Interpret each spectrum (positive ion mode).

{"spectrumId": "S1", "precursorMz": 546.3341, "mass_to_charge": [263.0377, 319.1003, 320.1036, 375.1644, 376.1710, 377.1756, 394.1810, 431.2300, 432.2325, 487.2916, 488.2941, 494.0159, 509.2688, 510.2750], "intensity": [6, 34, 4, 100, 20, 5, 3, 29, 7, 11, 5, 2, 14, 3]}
No formula scored well. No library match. RT = 3.5 min

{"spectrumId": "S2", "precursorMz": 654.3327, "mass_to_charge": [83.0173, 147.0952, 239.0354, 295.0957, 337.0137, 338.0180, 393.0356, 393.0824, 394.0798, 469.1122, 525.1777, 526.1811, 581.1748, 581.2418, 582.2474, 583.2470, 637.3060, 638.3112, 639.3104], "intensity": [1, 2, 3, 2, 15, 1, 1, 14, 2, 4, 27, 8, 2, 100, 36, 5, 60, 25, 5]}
Best ion formula, uncertain: C33H54NO8P2+. This spectrum alone may not be enough to confirm it. RT = 4.8 min.
Candidates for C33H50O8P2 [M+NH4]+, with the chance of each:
- CC(C)(C)c1ccc(OP2(=O)OCC3(CO2)COP(=O)(Oc2ccc(C(C)(C)C)cc2C(C)(C)C)OC3)c(C(C)(C)C)c1, p=30%
- not listed, p=70%
Peak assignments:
- 637.3060: C33H51O8P2+ loss of NH3
- 581.2418: C29H43O8P2+ loss of C4H11N

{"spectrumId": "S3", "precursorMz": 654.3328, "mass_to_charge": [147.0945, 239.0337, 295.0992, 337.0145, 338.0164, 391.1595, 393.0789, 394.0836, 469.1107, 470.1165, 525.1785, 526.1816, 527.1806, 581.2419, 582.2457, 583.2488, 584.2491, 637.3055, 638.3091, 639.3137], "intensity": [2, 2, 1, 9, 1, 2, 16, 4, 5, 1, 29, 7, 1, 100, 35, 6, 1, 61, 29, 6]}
Best ion formula, uncertain: C33H54NO8P2+. This spectrum alone may not be enough to confirm it. RT = 4.8 min.
Candidates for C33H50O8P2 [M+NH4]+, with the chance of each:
- CC(C)(C)c1ccc(OP2(=O)OCC3(CO2)COP(=O)(Oc2ccc(C(C)(C)C)cc2C(C)(C)C)OC3)c(C(C)(C)C)c1, p=34%
- not listed, p=66%
Peak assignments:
- 637.3055: C33H51O8P2+ loss of NH3
- 581.2419: C29H43O8P2+ loss of C4H11N
- 525.1785: C25H35O8P2+

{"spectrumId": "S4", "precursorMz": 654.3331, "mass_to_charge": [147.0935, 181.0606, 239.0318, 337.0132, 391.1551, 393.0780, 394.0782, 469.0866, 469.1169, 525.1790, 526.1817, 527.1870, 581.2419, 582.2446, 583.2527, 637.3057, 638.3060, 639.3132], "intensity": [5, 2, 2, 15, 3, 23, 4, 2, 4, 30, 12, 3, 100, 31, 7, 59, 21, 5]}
Best ion formula, uncertain: C33H54NO8P2+. This spectrum alone may not be enough to confirm it. RT = 4.9 min.
Candidates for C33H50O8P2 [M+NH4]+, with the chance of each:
- CC(C)(C)c1ccc(OP2(=O)OCC3(CO2)COP(=O)(Oc2ccc(C(C)(C)C)cc2C(C)(C)C)OC3)c(C(C)(C)C)c1, p=30%
- not listed, p=70%
Peak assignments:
- 637.3057: C33H51O8P2+ loss of NH3
- 581.2419: C29H43O8P2+ loss of C4H11N
- 525.1790: C25H35O8P2+
- 469.1169: C21H27O8P2+

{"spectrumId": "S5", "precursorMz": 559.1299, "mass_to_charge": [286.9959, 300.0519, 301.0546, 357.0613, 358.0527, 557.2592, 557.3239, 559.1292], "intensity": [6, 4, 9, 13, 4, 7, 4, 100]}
Best ion formula, uncertain: C26H25ClN6NaO3S+. A better scan would help confirm this. RT = 5.0 min.
Candidates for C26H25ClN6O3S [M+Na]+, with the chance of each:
- N#CCCN(C1CCCC1)S(=O)(=O)c1ccc(Nc2ncc3c(n2)-c2ccc(Cl)cc2NC(=O)C3)cc1, p=8%
- [C-]#[N+]CCN(C1CCCC1)S(=O)(=O)c1ccc(Nc2ncc3c(n2)-c2ccc(Cl)cc2NC(=O)C3)cc1, p=3%
- not listed, p=89%

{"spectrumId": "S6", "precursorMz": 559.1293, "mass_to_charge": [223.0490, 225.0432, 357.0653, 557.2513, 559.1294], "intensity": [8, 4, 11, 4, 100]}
Best ion formula, uncertain: C26H25ClN6NaO3S+. A better scan would help confirm this. RT = 5.0 min.
Candidates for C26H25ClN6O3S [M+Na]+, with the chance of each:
- N#CCCN(C1CCCC1)S(=O)(=O)c1ccc(Nc2ncc3c(n2)-c2ccc(Cl)cc2NC(=O)C3)cc1, p=8%
- [C-]#[N+]CCN(C1CCCC1)S(=O)(=O)c1ccc(Nc2ncc3c(n2)-c2ccc(Cl)cc2NC(=O)C3)cc1, p=3%
- not listed, p=89%

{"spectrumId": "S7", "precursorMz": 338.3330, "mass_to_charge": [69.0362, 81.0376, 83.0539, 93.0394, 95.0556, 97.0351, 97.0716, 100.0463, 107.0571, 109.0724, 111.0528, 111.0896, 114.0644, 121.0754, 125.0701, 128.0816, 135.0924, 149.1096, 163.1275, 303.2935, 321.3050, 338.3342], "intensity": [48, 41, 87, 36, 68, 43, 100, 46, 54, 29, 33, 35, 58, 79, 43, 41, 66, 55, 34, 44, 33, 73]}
Losses from the precursor: NH3 to 321.3050. Low-mass fragments fit 128.0816 C5H10N3O+, 121.0754 C7H9N2+. No formula scored well. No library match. RT = 5.9 min

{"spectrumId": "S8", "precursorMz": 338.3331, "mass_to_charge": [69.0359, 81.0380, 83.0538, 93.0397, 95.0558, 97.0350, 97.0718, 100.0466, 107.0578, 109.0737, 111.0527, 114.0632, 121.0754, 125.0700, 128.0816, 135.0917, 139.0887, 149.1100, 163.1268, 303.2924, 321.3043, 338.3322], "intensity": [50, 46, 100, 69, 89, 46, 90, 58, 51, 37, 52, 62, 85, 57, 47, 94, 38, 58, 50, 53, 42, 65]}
Low-mass fragments fit 135.0917 C8H11N2+, 128.0816 C5H10N3O+. No formula scored well. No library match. RT = 5.9 min

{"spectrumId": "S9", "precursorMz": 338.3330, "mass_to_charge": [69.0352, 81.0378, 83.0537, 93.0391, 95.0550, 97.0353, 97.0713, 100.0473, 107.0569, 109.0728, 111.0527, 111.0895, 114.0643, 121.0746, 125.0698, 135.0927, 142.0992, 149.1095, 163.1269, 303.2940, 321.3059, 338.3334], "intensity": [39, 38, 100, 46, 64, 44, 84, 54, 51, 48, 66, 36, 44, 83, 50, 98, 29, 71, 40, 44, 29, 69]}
Losses from the precursor: NH3 to 321.3059. No formula scored well. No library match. RT = 6.0 min

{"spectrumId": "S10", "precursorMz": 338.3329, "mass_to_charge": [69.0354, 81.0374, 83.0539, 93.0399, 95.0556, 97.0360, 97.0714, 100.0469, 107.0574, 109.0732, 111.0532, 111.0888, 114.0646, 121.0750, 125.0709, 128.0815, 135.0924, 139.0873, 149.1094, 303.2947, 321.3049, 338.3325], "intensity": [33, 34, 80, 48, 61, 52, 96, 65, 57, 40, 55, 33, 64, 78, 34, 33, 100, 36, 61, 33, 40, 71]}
Losses from the precursor: NH3 to 321.3049, H2O + NH3 to 303.2947. Low-mass fragments fit 128.0815 C5H10N3O+, 125.0709 C6H9N2O+. No formula scored well. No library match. RT = 6.0 min

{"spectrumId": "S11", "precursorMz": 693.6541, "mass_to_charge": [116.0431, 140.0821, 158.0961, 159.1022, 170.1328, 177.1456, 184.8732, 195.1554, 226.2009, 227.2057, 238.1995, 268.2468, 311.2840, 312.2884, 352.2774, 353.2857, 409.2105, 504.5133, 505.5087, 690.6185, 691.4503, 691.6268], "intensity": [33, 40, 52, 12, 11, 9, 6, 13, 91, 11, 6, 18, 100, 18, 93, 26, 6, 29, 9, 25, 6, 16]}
Low-mass fragments fit 158.0961 C11H12N+, 140.0821 C6H10N3O+. No formula scored well. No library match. RT = 6.5 min

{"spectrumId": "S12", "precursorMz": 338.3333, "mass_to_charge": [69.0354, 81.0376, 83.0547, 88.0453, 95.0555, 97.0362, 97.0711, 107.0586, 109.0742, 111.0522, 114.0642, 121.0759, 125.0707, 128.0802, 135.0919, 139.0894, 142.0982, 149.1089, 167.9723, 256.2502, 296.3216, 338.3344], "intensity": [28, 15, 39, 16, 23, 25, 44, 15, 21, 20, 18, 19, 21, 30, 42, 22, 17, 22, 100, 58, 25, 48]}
Losses from the precursor: C2H2O to 296.3216. Low-mass fragments fit 135.0919 C8H11N2+, 125.0707 C6H9N2O+, 121.0759 C7H9N2+. No formula scored well. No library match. RT = 6.6 min

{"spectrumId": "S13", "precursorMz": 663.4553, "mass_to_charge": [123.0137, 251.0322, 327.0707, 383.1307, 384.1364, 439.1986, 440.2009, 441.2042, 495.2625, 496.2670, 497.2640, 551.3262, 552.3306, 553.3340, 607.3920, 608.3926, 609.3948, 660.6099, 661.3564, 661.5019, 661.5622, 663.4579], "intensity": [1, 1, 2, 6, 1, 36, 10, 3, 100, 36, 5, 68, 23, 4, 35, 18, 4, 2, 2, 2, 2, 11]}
Composition C42H64O4P+; not identified further. A better scan would help confirm this. RT = 8.0 min

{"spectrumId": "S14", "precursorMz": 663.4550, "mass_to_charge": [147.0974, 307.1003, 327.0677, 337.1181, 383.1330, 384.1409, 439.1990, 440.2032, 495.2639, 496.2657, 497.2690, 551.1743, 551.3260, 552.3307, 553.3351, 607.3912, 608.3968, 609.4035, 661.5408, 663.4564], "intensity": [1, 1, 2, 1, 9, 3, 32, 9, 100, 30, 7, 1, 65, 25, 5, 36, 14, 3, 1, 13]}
Composition C42H64O4P+; not identified further. RT = 8.0 min

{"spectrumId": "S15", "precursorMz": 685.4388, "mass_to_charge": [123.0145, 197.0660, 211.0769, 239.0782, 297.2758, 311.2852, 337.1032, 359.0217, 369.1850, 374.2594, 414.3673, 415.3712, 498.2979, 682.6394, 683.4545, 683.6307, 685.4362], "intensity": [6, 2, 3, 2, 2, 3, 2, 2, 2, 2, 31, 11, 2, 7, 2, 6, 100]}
Best ion formula, uncertain: C42H63NaO4P+. Another ion of the same compound would help confirm this. RT = 8.5 min

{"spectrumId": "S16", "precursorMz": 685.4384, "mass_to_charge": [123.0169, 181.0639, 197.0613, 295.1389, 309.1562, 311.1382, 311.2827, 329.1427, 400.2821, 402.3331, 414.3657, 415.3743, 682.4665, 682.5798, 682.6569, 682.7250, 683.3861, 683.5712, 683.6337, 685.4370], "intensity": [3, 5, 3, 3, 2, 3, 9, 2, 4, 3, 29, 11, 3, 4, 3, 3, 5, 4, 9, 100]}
Best ion formula, uncertain: C42H63NaO4P+. Another ion of the same compound would help confirm this. RT = 8.5 min

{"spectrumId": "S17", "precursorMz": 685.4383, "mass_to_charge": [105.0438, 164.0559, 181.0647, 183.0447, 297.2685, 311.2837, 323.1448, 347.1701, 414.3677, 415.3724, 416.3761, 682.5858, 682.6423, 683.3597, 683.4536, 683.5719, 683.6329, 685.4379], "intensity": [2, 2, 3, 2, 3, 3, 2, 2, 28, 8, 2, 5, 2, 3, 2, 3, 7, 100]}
Composition C42H63NaO4P+; not identified further. Another ion of the same compound would help confirm this. RT = 8.6 min

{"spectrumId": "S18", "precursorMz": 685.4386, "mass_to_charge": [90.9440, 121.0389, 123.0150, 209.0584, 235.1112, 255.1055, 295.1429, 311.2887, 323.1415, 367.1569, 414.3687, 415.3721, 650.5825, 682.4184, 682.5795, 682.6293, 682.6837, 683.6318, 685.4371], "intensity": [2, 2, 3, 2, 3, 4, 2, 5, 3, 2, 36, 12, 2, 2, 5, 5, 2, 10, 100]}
Best ion formula, uncertain: C42H63NaO4P+. Another ion of the same compound would help confirm this. RT = 8.6 min

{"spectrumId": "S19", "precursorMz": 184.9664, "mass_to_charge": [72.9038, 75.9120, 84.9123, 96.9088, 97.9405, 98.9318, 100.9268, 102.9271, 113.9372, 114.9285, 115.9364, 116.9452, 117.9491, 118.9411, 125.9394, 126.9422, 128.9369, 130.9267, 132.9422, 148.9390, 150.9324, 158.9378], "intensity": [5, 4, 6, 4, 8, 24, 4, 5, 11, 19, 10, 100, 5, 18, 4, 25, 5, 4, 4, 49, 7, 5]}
Likely inorganic or metal-containing ion. RT = 9.7 min

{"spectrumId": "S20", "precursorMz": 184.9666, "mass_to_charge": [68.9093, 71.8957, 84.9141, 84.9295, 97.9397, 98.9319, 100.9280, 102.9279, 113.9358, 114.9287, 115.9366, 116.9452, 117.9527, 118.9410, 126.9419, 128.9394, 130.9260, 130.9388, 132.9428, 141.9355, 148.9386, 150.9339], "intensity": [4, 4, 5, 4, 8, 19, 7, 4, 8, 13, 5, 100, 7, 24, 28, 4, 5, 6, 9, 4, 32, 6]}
Likely inorganic or metal-containing ion. RT = 9.7 min

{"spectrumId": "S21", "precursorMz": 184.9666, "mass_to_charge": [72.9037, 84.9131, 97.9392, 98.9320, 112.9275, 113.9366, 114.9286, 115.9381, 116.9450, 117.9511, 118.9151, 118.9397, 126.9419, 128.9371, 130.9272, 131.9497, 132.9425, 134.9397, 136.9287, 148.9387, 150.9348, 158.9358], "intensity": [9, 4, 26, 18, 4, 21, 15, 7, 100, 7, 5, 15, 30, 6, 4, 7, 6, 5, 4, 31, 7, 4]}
Likely inorganic or metal-containing ion. RT = 9.8 min

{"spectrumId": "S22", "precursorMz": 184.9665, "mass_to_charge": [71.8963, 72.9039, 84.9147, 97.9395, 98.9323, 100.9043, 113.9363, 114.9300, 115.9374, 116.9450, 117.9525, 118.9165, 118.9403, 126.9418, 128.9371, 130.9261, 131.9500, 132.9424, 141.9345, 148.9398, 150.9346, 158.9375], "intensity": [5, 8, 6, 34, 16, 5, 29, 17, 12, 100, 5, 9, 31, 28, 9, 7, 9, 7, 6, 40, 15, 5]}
Likely inorganic or metal-containing ion. RT = 9.9 min

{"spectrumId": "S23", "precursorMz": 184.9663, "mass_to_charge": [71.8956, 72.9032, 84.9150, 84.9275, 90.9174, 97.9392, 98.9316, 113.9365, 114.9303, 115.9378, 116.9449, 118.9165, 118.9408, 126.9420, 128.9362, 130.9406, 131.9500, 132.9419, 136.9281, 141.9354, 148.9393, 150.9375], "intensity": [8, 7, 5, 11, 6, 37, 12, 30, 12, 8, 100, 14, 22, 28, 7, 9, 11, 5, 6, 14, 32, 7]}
Likely inorganic or metal-containing ion. RT = 9.9 min

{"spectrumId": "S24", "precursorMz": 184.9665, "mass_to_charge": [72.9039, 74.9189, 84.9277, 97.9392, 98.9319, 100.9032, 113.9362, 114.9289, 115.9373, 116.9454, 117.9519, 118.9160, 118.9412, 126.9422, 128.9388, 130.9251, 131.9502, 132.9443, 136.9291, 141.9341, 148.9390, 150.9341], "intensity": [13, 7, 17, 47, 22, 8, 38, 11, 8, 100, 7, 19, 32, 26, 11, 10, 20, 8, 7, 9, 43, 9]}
Likely inorganic or metal-containing ion. RT = 9.9 min

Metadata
MS platform: impact HD
Sample: run type: pooled QC
Project: Moorena bouillonii extracts
Keywords: Cyanobacterium, Moorena bouillonii
MassIVE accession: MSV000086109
